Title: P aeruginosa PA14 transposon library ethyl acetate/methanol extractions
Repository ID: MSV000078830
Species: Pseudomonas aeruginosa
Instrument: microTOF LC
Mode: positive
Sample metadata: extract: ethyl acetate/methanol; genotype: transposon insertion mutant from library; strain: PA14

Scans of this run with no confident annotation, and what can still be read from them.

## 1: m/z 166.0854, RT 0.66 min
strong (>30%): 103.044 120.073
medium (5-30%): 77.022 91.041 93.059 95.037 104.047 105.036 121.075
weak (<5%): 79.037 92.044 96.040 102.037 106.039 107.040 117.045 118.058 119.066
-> Tentative composition C9H12NO2+. This scan alone may not settle the call. Much of the strong signal is not assigned to this ion.

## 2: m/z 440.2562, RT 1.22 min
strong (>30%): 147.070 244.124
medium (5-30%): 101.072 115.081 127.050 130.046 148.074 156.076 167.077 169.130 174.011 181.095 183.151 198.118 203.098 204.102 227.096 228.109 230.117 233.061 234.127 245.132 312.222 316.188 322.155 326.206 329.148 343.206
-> Likely formula C20H33N5O6 ([M+H]+, ion C20H34N5O6+). This scan alone may not settle the call. Estimated probability 0.85.
Ranked candidates for C20H33N5O6 [M+H]+: 19% CC(C)C(NC(=O)C1CCCN1)C(=O)N1CCCC1C(=O)NC(CCC(N)=O)C(=O)O (in silico); 81% not listed
Peak assignments: 244.124 = C5H18N5O6+ (loss of C15H16); 234.127 = C17H16N+; 233.061 = C16H9O2+; 230.117 = C14H16NO2+; 228.109 = C8H14N5O3+; 204.102 = C12H14NO2+; 183.151 = C10H19N2O+; 156.076 = C6H10N3O2+; 127.050 = C5H7N2O2+; 101.072 = C4H9N2O+

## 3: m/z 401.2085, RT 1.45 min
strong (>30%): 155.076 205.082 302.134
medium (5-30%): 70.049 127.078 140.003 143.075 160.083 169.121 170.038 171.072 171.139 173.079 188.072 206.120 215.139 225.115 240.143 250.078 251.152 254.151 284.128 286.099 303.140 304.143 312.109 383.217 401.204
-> Likely formula C17H28N4O7 ([M+H]+, ion C17H29N4O7+). This scan alone may not settle the call. Estimated probability 0.75.
Ranked candidates for C17H28N4O7 [M+H]+: 15% CC(C)C(N)C(=O)N1CCCC1C(=O)NCC(=O)NC(CCC(=O)O)C(=O)O (in silico); 85% not listed
Peak assignments: 401.204 = C17H29N4O7+ (precursor); 312.109 = C14H18NO7+ (loss of C3H11N3); 302.134 = C12H20N3O6+ (loss of C5H9NO); 254.151 = C12H20N3O3+ (loss of C5H9NO4); 251.152 = C12H19N4O2+ (loss of C5H10O5); 240.143 = C9H22NO6+ (loss of C8H7N3O); 215.139 = C10H19N2O3+ (loss of C7H10N2O4); 206.120 = C12H16NO2+ (loss of C5H13N3O5); 205.082 = C7H13N2O5+ (loss of C10H16N2O2); 188.072 = C11H10NO2+; 171.139 = C10H19O2+

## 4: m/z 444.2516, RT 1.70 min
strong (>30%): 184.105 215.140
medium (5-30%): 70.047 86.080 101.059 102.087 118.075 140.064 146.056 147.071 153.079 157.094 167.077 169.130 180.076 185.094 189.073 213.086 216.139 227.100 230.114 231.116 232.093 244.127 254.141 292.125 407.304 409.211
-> Likely formula C19H33N5O7 ([M+H]+, ion C19H34N5O7+). This scan alone may not settle the call. Estimated probability 0.73.
Peak assignments: 409.211 = C19H29N4O6+ (loss of H2O + NH3); 292.125 = C9H18N5O6+ (loss of C10H16O); 232.093 = C8H14N3O5+; 230.114 = C9H16N3O4+; 227.100 = C5H15N4O6+; 216.139 = C14H18NO+; 215.140 = C10H19N2O3+; 213.086 = C9H13N2O4+; 180.076 = C8H10N3O2+; 146.056 = C4H8N3O3+; 101.059 = C5H9O2+

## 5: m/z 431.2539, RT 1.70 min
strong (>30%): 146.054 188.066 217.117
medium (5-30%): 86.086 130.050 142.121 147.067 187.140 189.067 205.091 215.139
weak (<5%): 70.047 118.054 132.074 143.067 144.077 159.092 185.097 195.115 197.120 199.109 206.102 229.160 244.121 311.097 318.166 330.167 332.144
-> Tentative composition C24H35N2O5+. This scan alone may not settle the call. Estimated probability 0.73.
Peak assignments: 318.166 = C18H24NO4+ (loss of C6H11NO); 217.117 = C9H17N2O4+; 215.139 = C10H19N2O3+; 206.102 = C8H16NO5+; 195.115 = C15H15+; 185.097 = C13H13O+; 130.050 = C5H8NO3+

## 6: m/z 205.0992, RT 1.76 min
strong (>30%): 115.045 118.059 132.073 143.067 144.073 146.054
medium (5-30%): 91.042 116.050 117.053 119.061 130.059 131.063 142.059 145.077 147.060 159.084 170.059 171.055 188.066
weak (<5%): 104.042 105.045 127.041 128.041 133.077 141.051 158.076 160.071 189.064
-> Tentative composition C11H13N2O2+. Much of the strong signal is not assigned to this ion.

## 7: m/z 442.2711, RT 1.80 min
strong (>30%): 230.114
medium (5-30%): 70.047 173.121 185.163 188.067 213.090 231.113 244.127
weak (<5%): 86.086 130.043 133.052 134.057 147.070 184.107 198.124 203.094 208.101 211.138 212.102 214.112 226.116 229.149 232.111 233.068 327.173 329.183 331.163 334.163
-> Tentative composition C20H36N5O6+. This scan alone may not settle the call. Estimated probability 0.75.
Ranked candidates for C20H35N5O6 [M+H]+: 7% CCC(C)C(N)C(=O)NC(C(=O)N1CCCC1C(=O)NC(CC(N)=O)C(=O)O)C(C)C (in silico); 3% CC(C)CC(N)C(=O)NC(C(=O)N1CCCC1C(=O)NC(CC(N)=O)C(=O)O)C(C)C (in silico); 90% not listed
Peak assignments: 231.113 = C13H15N2O2+; 230.114 = C9H16N3O4+; 213.090 = C14H13O2+; 188.067 = C6H10N3O4+

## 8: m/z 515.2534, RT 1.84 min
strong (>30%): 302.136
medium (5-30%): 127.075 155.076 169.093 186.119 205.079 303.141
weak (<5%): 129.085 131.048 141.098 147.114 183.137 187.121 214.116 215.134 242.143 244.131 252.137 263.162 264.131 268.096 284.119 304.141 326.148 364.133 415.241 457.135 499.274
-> Likely formula C21H34N6O9 ([M+H]+, ion C21H35N6O9+). Estimated probability 0.89.
Ranked candidates for C21H34N6O9 [M+H]+: 13% CC(C)C(NC(=O)C(N)CC(N)=O)C(=O)N1CCCC1C(=O)NCC(=O)NC(CCC(=O)O)C(=O)O (in silico); 87% not listed
Peak assignments: 284.119 = C7H18N5O7+; 127.075 = C7H11O2+

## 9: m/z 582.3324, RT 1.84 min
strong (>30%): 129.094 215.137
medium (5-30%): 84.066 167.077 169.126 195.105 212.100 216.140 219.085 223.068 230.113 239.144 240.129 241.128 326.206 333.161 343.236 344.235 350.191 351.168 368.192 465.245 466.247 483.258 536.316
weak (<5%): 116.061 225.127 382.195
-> Likely formula C26H43N7O8 ([M+H]+, ion C26H44N7O8+). This scan alone may not settle the call. Estimated probability 0.74.
Peak assignments: 536.316 = C25H42N7O6+ (loss of CH2O2); 483.258 = C21H35N6O7+ (loss of C5H9NO); 351.168 = C16H23N4O5+; 240.129 = C6H18N5O5+; 225.127 = C16H17O+; 223.068 = C5H11N4O6+

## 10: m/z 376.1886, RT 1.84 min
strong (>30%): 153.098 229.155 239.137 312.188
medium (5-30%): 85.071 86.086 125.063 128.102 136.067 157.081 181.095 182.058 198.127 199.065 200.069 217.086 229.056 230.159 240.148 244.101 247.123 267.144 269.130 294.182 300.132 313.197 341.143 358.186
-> Tentative composition C19H26N3O5+. This scan alone may not settle the call. Much of the strong signal is not assigned to this ion.

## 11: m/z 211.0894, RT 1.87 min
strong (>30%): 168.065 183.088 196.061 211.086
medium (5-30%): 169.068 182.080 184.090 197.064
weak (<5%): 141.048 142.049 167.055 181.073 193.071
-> Tentative composition C13H11N2O+. This scan alone may not settle the call.

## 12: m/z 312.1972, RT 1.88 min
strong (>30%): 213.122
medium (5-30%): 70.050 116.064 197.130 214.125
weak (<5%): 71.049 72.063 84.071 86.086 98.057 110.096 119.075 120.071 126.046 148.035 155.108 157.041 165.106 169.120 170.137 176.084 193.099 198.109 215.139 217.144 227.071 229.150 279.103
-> Tentative composition C20H26NO2+. This scan alone may not settle the call. Much of the strong signal is not assigned to this ion.

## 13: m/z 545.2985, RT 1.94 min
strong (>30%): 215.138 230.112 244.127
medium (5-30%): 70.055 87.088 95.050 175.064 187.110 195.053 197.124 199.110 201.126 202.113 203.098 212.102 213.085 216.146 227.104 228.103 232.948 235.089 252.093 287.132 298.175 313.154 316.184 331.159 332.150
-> Likely formula C23H40N6O9 ([M+H]+, ion C23H41N6O9+). Class: Carboxylic acids and derivatives. This scan alone may not settle the call. Estimated probability 0.93.
Ranked candidates for C23H40N6O9 [M+H]+: 19% CC(C)C(NC(=O)C1CCCN1C(=O)C(NC(=O)C(CCC(N)=O)NC(=O)C(N)C(C)O)C(C)O)C(=O)O (in silico); 81% not listed
Peak assignments: 313.154 = C13H21N4O5+; 252.093 = C6H14N5O6+; 235.089 = C15H11N2O+; 228.103 = C14H14NO2+; 216.146 = C8H18N5O2+; 215.138 = C10H19N2O3+; 212.102 = C9H14N3O3+; 201.126 = C14H17O+; 197.124 = C5H17N4O4+; 95.050 = C6H7O+

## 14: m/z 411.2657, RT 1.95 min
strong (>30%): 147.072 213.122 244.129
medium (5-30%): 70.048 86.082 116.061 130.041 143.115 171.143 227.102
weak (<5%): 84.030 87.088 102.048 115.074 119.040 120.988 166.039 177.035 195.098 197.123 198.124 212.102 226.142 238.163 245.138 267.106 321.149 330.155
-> [M+H]+ of C20H34N4O5; a weak lead is CC(C)C(N)C(=O)NC(C(=O)N1CCCC1C(=O)N1CCCC1C(=O)O)C(C)C or something close to it. This scan alone may not settle the call. Estimated probability 0.58.
Ranked candidates for C20H34N4O5 [M+H]+: 58% CC(C)C(N)C(=O)NC(C(=O)N1CCCC1C(=O)N1CCCC1C(=O)O)C(C)C; 42% not listed
Peak assignments: 245.138 = C12H21O5+ (loss of C8H14N4); 244.129 = C10H18N3O4+ (loss of C10H17NO); 227.102 = C10H15N2O4+ (loss of C10H20N2O); 213.122 = C10H17N2O3+ (loss of C10H18N2O2)

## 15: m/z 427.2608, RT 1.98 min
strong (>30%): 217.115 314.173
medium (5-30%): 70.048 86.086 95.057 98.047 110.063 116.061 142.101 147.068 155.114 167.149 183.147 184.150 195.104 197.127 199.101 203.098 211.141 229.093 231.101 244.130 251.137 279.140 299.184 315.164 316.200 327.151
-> Tentative composition C20H35N4O6+. This scan alone may not settle the call. Much of the strong signal is not assigned to this ion.

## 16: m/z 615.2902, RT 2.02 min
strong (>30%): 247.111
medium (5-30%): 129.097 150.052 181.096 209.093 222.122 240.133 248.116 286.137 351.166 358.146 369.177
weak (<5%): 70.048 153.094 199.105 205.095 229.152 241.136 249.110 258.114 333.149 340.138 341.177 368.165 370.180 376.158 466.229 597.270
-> Likely formula C26H42N6O9S ([M+H]+, ion C26H43N6O9S+). Class: Polypeptides. Estimated probability 0.87.
Ranked candidates for C26H42N6O9S [M+H]+: 23% CSCCC(NC(=O)C1CCCN1C(=O)C(CCC(=O)O)NC(=O)C(CCCCN)NC(=O)C1CCC(=O)N1)C(=O)O (in silico); 77% not listed
Peak assignments: 240.133 = C11H18N3O3+; 209.093 = C10H13N2O3+

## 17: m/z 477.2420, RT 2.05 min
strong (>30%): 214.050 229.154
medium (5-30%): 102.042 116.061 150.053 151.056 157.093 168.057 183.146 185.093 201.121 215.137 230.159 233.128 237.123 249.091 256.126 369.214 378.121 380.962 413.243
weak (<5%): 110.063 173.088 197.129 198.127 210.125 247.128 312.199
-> Likely formula C20H36N4O7S ([M+H]+, ion C20H37N4O7S+). This scan alone may not settle the call. Estimated probability 0.83.
Ranked candidates for C20H36N4O7S [M+H]+: 7% CCC(C)C(NC(=O)C1CCCN1C(=O)C(CCS(C)=O)NC(=O)C(N)C(C)O)C(=O)O (in silico); 3% CC(C)CC(NC(=O)C1CCCN1C(=O)C(CCS(C)=O)NC(=O)C(N)C(C)O)C(=O)O (in silico); 90% not listed
Peak assignments: 237.123 = C12H17N2O3+; 233.128 = C13H17N2O2+; 229.154 = C11H21N2O3+; 215.137 = C10H19N2O3+; 198.127 = C14H16N+; 197.129 = C10H17N2O2+; 185.093 = C8H13N2O3+

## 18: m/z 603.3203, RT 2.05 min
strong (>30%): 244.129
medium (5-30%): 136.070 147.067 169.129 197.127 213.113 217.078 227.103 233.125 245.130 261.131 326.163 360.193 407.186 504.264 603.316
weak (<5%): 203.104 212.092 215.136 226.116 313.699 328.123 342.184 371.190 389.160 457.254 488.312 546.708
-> [M+H]+ of C29H42N6O8; a weak lead is CC(C)C(N)C(=O)N1CCCC1C(=O)NC(Cc1ccc(O)cc1)C(=O)N1CCCC1C(=O)NC(CCC(N)=O)C(=O)O or something close to it. Class: Polypeptides. This scan alone may not settle the call. Estimated probability 0.60.
Ranked candidates for C29H42N6O8 [M+H]+: 60% CC(C)C(N)C(=O)N1CCCC1C(=O)NC(Cc1ccc(O)cc1)C(=O)N1CCCC1C(=O)NC(CCC(N)=O)C(=O)O; 40% not listed
Peak assignments: 603.316 = C29H43N6O8+ (precursor); 488.312 = C27H42N3O5+ (loss of C2HN3O3); 328.123 = C12H18N5O6+; 244.129 = C10H18N3O4+; 233.125 = C8H17N4O4+; 147.067 = C7H7N4+

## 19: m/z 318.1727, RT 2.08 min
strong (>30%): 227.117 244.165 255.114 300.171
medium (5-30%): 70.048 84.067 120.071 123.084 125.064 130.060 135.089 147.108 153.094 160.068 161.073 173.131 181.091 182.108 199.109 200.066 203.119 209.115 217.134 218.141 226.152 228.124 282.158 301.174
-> Tentative composition C18H24NO4+. This scan alone may not settle the call. Much of the strong signal is not assigned to this ion.
